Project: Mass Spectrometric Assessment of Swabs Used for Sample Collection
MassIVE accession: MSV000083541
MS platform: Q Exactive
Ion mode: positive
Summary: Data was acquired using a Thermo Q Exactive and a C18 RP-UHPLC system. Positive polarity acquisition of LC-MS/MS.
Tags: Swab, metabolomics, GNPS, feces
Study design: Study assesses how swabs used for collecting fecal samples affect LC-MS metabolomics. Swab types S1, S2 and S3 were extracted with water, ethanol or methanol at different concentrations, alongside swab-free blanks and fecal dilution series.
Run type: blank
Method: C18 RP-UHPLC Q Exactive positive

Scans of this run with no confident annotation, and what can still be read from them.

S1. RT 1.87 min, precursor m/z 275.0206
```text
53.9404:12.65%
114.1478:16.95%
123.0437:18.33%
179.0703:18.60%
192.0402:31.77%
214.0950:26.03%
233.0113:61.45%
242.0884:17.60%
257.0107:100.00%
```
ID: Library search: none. Formula: undetermined. Losses from the precursor: H2O to 257.0107, C2H2O to 233.0113.

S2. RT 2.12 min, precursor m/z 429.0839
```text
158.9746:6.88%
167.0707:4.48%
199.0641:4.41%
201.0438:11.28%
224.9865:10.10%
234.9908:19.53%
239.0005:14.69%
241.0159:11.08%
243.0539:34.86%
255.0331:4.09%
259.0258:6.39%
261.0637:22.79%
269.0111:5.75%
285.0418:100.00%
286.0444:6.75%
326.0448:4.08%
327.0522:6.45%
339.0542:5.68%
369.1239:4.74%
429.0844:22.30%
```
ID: Reads as metal adduct ion. Confidence 0.53.

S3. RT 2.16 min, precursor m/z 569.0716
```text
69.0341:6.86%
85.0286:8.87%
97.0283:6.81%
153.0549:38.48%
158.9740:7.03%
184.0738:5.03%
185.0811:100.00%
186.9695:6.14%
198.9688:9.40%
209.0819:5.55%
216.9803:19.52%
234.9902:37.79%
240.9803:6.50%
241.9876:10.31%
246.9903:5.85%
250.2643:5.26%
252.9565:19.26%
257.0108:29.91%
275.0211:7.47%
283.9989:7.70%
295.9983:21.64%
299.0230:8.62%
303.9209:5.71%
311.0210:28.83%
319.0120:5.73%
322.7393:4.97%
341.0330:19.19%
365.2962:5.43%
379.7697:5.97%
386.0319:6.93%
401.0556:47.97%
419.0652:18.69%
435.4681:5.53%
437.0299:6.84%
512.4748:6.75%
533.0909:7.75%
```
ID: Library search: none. Formula: undetermined. Small ions: 153.0549 C8H9O3+, 97.0283 C5H5O2+, 85.0286 C4H5O2+, 69.0341 C4H5O+.
